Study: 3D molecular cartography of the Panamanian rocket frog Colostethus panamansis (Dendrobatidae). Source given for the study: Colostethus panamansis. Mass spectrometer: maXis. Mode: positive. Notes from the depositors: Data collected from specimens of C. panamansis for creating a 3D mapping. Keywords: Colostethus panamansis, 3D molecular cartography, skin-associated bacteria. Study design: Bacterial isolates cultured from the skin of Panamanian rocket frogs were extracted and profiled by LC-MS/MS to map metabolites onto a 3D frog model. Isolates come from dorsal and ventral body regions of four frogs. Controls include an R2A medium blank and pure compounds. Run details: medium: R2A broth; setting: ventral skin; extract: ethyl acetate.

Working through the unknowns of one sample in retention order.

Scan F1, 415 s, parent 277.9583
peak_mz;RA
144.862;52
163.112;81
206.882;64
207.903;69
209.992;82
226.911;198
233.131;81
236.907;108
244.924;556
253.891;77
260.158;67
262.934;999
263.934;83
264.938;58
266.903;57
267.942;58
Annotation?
Reads as inorganic or metal-containing ion.

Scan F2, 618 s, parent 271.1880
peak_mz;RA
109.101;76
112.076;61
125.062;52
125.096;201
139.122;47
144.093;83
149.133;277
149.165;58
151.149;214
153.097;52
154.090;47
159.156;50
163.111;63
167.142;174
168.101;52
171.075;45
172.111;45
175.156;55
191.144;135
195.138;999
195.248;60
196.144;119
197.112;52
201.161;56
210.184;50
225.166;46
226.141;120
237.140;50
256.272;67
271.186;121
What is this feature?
By mass alone: 151.149 C11H19+, 149.133 C11H17+. Tentative formulas, best first: C15H27O4+ (score 0.16, explains 60%).

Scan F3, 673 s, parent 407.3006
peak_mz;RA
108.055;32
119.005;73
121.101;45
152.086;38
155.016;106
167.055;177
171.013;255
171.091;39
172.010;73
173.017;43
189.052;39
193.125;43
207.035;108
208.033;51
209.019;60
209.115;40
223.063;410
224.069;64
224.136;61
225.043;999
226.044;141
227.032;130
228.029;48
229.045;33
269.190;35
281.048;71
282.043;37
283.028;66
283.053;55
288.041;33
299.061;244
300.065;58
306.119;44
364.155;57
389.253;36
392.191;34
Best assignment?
Reads as siloxane background ion.

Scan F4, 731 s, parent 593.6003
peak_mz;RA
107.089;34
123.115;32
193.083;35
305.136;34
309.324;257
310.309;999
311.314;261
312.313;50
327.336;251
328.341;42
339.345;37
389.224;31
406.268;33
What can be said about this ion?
Assigned ions: 310.309 C20H40NO+, 309.324 C20H41N2+. [M+H]+ of C38H76N2O2; a weak lead is CCCCCCCCCCCCCCCCCC(=O)NCCNC(=O)CCCCCCCCCCCCCCCCC or something close to it. Likely class: Fatty Acyls.
Candidates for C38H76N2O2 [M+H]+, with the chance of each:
CCCCCCCCCCCCCCCCCC(=O)NCCNC(=O)CCCCCCCCCCCCCCCCC 0.42
not listed 0.58

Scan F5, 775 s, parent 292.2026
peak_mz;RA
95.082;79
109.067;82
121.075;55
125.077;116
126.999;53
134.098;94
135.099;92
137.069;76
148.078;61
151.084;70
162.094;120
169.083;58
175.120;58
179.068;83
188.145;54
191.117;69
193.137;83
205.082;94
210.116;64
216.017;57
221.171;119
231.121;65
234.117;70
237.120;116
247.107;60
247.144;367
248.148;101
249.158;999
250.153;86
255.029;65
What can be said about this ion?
Losses from the precursor: C2H7N to 247.144. Tentative formulas, best first: C16H26N3O2+ (score 0.14, explains 48%).

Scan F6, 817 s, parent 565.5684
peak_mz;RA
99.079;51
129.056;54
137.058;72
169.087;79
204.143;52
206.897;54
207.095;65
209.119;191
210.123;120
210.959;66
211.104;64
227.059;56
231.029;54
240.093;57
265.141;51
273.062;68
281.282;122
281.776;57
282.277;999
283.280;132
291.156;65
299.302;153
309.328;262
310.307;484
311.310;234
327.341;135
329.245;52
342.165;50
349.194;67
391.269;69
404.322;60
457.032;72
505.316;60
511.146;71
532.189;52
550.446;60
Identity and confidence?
Fragments: 310.307 C20H40NO+, 309.328 C20H41N2+, 282.277 C18H36NO+. Tentative composition C36H73N2O2+.
Candidates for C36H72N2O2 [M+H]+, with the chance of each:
N-[2-(hexadecanoylamino)ethyl]octadecanamide, CCCCCCCCCCCCCCCCCC(=O)NCCNC(=O)CCCCCCCCCCCCCCC 0.22
N-[4-(hexadecanoylamino)butyl]hexadecanamide, CCCCCCCCCCCCCCCC(=O)NCCCCNC(=O)CCCCCCCCCCCCCCC 0.06
not listed 0.72

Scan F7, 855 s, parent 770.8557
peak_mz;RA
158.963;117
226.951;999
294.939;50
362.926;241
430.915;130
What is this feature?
Probably not a sample metabolite as such: salt cluster ion, C11H7O18F6Na10+. This scan alone may not settle the call.
